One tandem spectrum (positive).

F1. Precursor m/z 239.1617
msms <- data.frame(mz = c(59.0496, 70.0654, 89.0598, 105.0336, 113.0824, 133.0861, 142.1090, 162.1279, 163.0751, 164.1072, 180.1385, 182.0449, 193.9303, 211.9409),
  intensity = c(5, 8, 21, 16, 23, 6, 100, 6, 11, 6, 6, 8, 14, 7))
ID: Best ion formula, uncertain: C12H24NaO3+. This spectrum alone may not be enough to confirm it. Some main peaks are unassigned, so the spectrum may be mixed. Eluted at 1.9 min.
